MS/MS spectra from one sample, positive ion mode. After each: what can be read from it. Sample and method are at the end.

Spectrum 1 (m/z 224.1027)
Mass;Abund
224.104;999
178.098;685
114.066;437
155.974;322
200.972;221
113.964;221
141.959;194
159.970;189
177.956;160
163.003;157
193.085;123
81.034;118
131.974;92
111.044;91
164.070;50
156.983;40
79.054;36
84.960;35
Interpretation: Tentative composition C10H14N3O3+. This spectrum alone may not be enough to confirm it. Observed at 4.1 min.

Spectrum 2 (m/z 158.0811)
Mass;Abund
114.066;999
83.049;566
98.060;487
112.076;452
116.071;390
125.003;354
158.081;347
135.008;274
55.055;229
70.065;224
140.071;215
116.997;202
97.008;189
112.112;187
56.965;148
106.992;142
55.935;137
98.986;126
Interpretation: Ion C7H12NO3+, likely [M+H]+ of C7H11NO3; structure open. Observed at 4.1 min.

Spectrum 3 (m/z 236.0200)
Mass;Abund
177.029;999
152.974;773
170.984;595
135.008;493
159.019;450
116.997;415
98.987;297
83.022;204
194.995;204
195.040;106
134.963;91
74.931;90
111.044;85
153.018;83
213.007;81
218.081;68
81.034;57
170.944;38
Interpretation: No annotation. Observed at 4.4 min.

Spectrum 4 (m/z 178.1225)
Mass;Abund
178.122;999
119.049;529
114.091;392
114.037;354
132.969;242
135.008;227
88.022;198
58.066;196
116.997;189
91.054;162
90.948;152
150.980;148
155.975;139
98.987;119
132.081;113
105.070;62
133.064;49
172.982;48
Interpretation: Tentative composition C11H16NO+. Observed at 4.7 min.

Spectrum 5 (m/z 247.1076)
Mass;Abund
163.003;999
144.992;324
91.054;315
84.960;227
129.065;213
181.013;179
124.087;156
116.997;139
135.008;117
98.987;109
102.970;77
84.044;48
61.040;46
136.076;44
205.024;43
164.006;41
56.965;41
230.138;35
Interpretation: Composition C13H15N2O3+; not identified further. Much of the strong signal is not assigned to this ion. Observed at 4.0 min.

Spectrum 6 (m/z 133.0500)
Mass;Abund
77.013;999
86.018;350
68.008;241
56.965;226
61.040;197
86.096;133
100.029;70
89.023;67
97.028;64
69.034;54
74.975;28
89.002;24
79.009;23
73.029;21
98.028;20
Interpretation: By mass alone: 89.023 C3H5O3+, 69.034 C4H5O+. Observed at 4.1 min.

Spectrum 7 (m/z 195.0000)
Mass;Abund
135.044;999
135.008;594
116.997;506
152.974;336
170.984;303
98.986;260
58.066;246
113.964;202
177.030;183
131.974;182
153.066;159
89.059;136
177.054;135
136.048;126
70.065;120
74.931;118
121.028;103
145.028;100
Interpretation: Likely calcium adduct ion: CaC4H11O4S+. Estimated probability 0.53. Observed at 4.3 min.

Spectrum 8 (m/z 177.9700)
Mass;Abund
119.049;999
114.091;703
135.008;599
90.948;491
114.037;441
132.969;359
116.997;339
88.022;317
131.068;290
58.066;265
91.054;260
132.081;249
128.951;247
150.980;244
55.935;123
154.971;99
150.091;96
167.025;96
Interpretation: No annotation. Observed at 4.1 min.

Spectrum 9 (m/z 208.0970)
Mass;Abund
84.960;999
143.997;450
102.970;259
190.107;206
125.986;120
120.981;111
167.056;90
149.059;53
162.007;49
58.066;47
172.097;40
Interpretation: Likely calcium adduct ion: CaC5H18N3O3+. Estimated probability 0.60. Observed at 4.0 min.

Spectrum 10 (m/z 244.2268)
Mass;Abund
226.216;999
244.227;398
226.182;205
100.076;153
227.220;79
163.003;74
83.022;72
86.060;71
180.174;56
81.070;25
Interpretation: Ion C14H30NO2+, likely [M+H]+ of C14H29NO2; structure open. Estimated probability 0.84. Observed at 4.4 min.
Assigned peaks: m/z 86.060 C4H8NO+; m/z 100.076 C5H10NO+; m/z 180.174 C12H22N+; m/z 226.216 C14H28NO+; m/z 244.227 C14H30NO2+ precursor

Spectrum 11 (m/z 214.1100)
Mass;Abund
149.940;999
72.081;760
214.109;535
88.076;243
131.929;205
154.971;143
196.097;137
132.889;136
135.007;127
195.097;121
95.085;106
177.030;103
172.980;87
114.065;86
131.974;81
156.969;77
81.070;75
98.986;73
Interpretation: By mass alone: 95.085 C7H11+, 81.070 C6H9+, 72.081 C4H10N+. Observed at 4.2 min.

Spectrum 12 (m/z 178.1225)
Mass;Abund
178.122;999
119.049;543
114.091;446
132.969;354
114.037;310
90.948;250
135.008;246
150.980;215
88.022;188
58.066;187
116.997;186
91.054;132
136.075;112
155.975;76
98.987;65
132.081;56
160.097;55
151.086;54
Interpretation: Tentative composition C11H16NO+. Observed at 4.2 min.

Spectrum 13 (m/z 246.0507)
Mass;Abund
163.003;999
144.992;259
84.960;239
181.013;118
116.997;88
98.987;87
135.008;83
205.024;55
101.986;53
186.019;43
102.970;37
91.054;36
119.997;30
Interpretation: Ranked ion formulas (unconfirmed): C11H8N3O4+, score 0.16. Observed at 4.6 min.

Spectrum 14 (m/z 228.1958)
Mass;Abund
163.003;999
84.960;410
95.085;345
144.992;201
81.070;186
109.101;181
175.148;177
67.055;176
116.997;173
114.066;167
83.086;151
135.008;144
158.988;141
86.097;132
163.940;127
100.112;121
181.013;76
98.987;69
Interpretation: Composition C13H26NO2+; not identified further. Observed at 4.7 min.

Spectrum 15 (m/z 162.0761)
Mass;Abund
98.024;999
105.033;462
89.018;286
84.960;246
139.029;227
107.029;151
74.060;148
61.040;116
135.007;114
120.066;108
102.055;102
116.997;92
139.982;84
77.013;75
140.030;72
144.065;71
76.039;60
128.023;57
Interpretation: Ion C6H12NO4+, likely [M+H]+ of C6H11NO4; structure open. Observed at 4.9 min.

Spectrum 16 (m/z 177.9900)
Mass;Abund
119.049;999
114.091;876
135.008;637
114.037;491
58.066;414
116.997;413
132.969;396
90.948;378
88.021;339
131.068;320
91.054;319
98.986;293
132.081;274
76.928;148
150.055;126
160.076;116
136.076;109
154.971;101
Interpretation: Mass differences fit CH3NO to 132.969. Observed at 4.7 min.

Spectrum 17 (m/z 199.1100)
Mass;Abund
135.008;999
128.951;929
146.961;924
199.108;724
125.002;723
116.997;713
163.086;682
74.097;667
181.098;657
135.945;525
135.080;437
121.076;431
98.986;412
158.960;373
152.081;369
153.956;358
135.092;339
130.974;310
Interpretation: Tentative composition C12H16NaO+. Another ion of the same compound would help confirm this. Much of the strong signal is not assigned to this ion. Observed at 4.2 min.

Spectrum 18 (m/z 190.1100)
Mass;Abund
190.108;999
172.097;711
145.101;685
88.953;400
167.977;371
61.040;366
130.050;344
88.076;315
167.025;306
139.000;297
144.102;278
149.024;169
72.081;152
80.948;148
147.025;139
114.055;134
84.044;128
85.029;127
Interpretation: By mass alone: 145.101 C11H13+, 72.081 C4H10N+. Observed at 4.5 min.

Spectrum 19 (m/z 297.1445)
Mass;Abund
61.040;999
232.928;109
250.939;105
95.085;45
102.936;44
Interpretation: Tentative composition C14H21N2O5+. This spectrum alone may not be enough to confirm it. Estimated probability 0.78. Observed at 4.4 min.
Assigned peaks: m/z 95.085 C7H11+

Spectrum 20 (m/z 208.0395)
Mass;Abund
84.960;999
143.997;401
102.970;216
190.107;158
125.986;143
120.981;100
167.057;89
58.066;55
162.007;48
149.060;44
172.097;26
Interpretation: Likely calcium adduct ion: CaC7H10N3O2+. Estimated probability 0.80. Observed at 4.4 min.

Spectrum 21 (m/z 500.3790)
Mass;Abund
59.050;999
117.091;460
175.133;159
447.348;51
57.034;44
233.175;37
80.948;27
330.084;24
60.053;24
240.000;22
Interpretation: Likely PPG (8), CC(O)COC(C)COC(C)COC(C)COC(C)COC(C)COC(C)COC(C)CO (C24H50O9, [M+NH4]+). Class: Organooxygen compounds. Estimated probability 0.72. Observed at 4.5 min.
Ranked candidates for C24H50O9 [M+NH4]+: PPG (8), CC(O)COC(C)COC(C)COC(C)COC(C)COC(C)COC(C)COC(C)CO: 72%; CC(O)COC(C)COC(C)COC(C)COCC(C)OCC(C)OCC(C)OCC(C)O: 6%; not listed: 22%
Assigned peaks: m/z 57.034 C3H5O+; m/z 59.050 C3H7O+; m/z 117.091 C6H13O2+; m/z 175.133 C9H19O3+

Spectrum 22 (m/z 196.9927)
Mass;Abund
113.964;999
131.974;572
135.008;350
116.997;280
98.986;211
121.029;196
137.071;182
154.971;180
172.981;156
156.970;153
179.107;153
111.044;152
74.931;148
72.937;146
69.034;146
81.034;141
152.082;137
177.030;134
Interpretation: Likely iron adduct ion: FeC4H13O3S+. A better scan would help confirm this. Estimated probability 0.77. Observed at 4.2 min.

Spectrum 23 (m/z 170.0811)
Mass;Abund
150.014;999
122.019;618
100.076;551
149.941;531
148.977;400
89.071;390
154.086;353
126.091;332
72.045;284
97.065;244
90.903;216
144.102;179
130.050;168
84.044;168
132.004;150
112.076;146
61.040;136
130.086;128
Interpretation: Composition C8H12NO3+; not identified further. A better scan would help confirm this. Much of the strong signal is not assigned to this ion. Observed at 4.3 min.

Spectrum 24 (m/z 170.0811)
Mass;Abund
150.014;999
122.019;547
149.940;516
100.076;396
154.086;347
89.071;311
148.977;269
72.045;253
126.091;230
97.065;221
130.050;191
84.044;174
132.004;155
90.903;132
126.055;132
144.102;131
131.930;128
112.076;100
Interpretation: Composition C8H12NO3+; not identified further. A better scan would help confirm this. Much of the strong signal is not assigned to this ion. Observed at 4.9 min.

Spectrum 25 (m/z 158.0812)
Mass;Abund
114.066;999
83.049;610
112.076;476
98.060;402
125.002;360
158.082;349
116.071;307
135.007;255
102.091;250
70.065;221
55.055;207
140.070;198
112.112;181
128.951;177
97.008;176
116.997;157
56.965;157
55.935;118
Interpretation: Ion C7H12NO3+, likely [M+H]+ of C7H11NO3; structure open. Observed at 4.6 min.

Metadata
MS platform: Q Exactive
Run type: blank
Method: C18 RP-UHPLC positive mode, Q Exactive
Title: SEED Grants - - Urine
